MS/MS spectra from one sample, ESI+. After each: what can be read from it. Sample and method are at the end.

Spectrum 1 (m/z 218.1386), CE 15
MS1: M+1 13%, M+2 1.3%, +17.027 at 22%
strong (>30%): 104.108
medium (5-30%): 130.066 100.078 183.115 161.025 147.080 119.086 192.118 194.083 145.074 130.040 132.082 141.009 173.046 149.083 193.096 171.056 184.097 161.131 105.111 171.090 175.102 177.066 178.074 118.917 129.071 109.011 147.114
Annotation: Ion formula probably C10H20NO4+. RT 7.5 min.
Peak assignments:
  m/z 104.108 C5H14NO+
  m/z 119.086 C9H11+ (CH9NO4 lost)
  m/z 129.071 C10H9+ (H11NO4 lost)
  m/z 130.066 C9H8N+ (CH12O4 lost)
  m/z 132.082 C9H10N+ (CH10O4 lost)
  m/z 147.080 C10H11O+ (H9NO3 lost)
  m/z 184.097 C9H14NO3+ (CH6O lost)

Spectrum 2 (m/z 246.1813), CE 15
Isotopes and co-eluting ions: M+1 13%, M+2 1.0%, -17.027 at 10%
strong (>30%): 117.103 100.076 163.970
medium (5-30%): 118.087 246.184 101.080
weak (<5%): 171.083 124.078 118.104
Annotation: Low-mass fragments fit 118.087 C5H12NO2+, 117.103 C5H13N2O+, 100.076 C5H10NO+. RT 8.3 min.

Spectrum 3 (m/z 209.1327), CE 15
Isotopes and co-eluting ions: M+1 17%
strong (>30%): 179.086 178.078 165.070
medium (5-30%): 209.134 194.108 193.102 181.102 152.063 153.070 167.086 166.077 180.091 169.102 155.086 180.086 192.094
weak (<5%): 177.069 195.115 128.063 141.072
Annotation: Ion formula probably C16H17+. Another ion of the same compound would help confirm this. RT 3.2 min.
Peak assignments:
  m/z 152.063 C12H8+•
  m/z 153.070 C12H9+ (C4H8 lost)
  m/z 155.086 C12H11+ (C4H6 lost)
  m/z 165.070 C13H9+ (C3H8 lost)
  m/z 167.086 C13H11+ (C3H6 lost)
  m/z 169.102 C13H13+ (C3H4 lost)
  m/z 179.086 C14H11+ (C2H6 lost)
  m/z 181.102 C14H13+ (C2H4 lost)
  m/z 193.102 C15H13+ (CH4 lost)
  m/z 209.134 C16H17+ precursor

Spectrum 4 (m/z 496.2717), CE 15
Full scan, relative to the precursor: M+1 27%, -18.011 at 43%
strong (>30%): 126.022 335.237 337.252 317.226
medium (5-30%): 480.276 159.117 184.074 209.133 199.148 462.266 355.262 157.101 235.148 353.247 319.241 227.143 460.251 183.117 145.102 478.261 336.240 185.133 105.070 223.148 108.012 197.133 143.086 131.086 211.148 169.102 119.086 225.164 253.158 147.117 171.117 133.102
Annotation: [M+H-H2O]+ of C26H43NO7S; probably CC(CCC(=O)NCCS(=O)(=O)O)C1CCC2C3C(O)CC4CC(=O)CCC4(C)C3CC(O)C12C or a near isomer. RT 2.2 min.
Structure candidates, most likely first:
  CC(CCC(=O)NCCS(=O)(=O)O)C1CCC2C3C(O)CC4CC(=O)CCC4(C)C3CC(O)C12C as [M+H-H2O]+, p=0.19
  CC(CCC(=O)NCCS(=O)(=O)O)C1CCC2C3CCC4CC(=O)CCC4(C)C3=CC(O)C12C as [M+H]+ (in silico), p=0.11
  other, p=0.70
Peak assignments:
  m/z 105.070 C8H9+
  m/z 108.012 C2H6NO2S+
  m/z 119.086 C9H11+
  m/z 126.022 C2H8NO3S+
  m/z 131.086 C10H11+
  m/z 133.102 C10H13+
  m/z 143.086 C11H11+
  m/z 145.102 C11H13+
  m/z 147.117 C11H15+
  m/z 157.101 C12H13+
  m/z 159.117 C12H15+
  m/z 169.102 C13H13+
  m/z 171.117 C13H15+
  m/z 183.117 C14H15+
  m/z 184.074 C9H12O4+•
  m/z 185.133 C14H17+
  m/z 197.133 C15H17+
  m/z 199.148 C15H19+
  m/z 209.133 C16H17+
  m/z 211.148 C16H19+
  m/z 223.148 C17H19+
  m/z 225.164 C17H21+
  m/z 227.143 C16H19O+
  m/z 235.148 C18H19+
  m/z 253.158 C18H21O+
  m/z 317.226 C24H29+
  m/z 335.237 C24H31O+
  m/z 337.252 C24H33O+
  m/z 353.247 C24H33O2+

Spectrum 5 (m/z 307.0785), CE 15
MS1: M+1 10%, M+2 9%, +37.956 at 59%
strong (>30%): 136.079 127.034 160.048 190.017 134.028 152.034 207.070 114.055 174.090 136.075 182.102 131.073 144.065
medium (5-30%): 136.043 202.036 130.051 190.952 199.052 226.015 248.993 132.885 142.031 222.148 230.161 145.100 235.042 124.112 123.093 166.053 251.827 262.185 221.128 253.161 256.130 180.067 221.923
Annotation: Low-mass fragments fit 144.065 C6H10NO3+, 114.055 C5H8NO2+. RT 9.5 min.

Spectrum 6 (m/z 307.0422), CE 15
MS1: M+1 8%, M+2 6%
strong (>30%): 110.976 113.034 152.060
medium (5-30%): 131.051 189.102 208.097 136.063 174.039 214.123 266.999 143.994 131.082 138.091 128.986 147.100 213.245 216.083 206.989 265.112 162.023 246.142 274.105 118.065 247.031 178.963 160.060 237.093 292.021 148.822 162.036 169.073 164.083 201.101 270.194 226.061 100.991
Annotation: Low-mass fragments fit 131.082 C5H11N2O2+. RT 7.7 min.

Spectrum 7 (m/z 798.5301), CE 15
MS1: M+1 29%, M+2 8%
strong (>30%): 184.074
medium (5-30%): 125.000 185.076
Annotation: Ion formula probably C43H77NO10P+. RT 1.9 min.
Peak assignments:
  m/z 125.000 C2H6O4P+
  m/z 184.074 C5H15NO4P+

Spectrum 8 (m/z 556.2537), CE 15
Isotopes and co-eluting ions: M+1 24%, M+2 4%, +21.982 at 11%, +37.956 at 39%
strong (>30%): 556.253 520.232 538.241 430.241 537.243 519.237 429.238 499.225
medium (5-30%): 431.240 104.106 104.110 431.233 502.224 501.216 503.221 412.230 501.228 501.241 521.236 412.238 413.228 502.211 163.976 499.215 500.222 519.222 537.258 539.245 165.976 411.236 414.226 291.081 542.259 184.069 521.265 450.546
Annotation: Neutral losses: 3 H2O to 502.224. RT 5.5 min.

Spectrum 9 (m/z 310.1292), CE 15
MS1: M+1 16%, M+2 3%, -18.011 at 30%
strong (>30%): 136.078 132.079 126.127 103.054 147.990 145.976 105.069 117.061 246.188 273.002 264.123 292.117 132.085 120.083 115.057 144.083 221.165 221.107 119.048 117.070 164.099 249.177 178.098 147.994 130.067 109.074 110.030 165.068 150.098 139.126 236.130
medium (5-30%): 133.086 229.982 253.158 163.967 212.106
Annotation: Neutral losses: C2H2O3 to 236.130, C6H12O6 to 130.067. Low-mass fragments fit 133.086 C6H13O3+, 117.070 C9H9+, 103.054 C8H7+. RT 8.3 min.

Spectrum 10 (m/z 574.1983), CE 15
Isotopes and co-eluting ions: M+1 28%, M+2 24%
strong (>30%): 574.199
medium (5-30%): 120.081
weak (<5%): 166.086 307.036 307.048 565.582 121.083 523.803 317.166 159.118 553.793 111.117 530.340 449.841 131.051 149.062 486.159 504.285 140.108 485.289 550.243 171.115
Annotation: Low-mass fragments fit 140.108 C8H14NO+, 120.081 C8H10N+, 111.117 C8H15+. RT 6.8 min.

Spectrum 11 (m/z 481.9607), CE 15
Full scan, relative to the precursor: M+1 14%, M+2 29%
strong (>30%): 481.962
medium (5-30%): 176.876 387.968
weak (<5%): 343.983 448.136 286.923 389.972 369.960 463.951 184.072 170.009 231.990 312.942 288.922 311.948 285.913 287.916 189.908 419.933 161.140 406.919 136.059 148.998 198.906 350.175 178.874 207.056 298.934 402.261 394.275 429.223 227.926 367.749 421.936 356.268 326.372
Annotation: Neutral losses: H2O to 463.951. Low-mass fragments fit 170.009 C6H4NO5+, 161.140 C6H17N4O+. RT 9.7 min.

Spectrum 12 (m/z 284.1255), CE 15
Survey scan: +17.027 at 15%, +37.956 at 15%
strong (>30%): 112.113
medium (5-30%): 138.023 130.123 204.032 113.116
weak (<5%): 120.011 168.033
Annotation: Low-mass fragments fit 112.113 C7H14N+. Candidate ion formulas, none certain: C10H23NO6P+ (50% of fragment height). RT 9.4 min.

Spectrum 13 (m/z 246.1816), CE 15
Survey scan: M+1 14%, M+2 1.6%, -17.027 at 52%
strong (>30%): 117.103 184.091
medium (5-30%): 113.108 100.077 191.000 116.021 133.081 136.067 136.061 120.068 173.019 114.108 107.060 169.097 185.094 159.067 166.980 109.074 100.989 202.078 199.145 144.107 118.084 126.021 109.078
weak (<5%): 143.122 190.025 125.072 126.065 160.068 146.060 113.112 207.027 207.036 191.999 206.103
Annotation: Low-mass fragments fit 117.103 C5H13N2O+, 113.108 C6H13N2+. RT 9.4 min.

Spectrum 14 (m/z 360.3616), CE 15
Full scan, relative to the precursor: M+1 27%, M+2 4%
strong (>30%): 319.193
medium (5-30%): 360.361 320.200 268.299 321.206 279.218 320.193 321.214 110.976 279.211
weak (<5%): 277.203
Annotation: Ion formula probably C25H46N+. Some main peaks are unassigned, so the spectrum may be mixed. RT 1.7 min.

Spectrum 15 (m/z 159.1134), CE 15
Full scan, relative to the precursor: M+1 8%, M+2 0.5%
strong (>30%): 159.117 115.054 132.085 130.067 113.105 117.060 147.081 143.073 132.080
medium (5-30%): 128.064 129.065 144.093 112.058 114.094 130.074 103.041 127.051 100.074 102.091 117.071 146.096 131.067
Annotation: Neutral losses: CH3NO to 114.094. RT 7.2 min.

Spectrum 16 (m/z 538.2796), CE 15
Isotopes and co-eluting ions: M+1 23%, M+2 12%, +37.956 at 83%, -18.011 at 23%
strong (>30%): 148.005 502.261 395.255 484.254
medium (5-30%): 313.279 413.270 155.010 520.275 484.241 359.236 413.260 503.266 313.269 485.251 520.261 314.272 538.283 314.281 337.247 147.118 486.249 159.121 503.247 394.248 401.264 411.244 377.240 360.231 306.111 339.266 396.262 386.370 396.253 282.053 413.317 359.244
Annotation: [M+Na]+ of C26H45NO7S; probably Taurocholic acid, CC(CCC(=O)NCCS(=O)(=O)O)C1CCC2C3C(O)CC4CC(O)CCC4(C)C3CC(O)C12C or a near isomer. RT 6.1 min.
Structure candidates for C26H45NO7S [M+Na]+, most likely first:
  Taurocholic acid, CC(CCC(=O)NCCS(=O)(=O)O)C1CCC2C3C(O)CC4CC(O)CCC4(C)C3CC(O)C12C, p=0.20
  CC(CCC(=O)NCCS(=O)(=O)O)C1CCC2C3C(O)CC4CC(O)CCC4(C)C3(O)CCC12C, p=0.07
  CC(CCC(=O)NCCS(=O)(=O)O)C1CCC2C3CC(O)C4CC(O)CCC4(C)C3CC(O)C12C, p=0.07
  other, p=0.66
Peak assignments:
  m/z 147.118 C11H15+
  m/z 148.005 C2H7NNaO3S+
  m/z 159.121 C9H19S+
  m/z 339.266 C22H36NaO+
  m/z 359.244 C19H35O6+
  m/z 413.260 C22H39NO4S+•
  m/z 413.270 C21H42NaO4S+
  m/z 486.249 C22H41NNaO7S+ (C4H4 lost)
  m/z 538.283 C26H45NNaO7S+ precursor

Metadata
Instrument: Waters SYNAPT G2-S
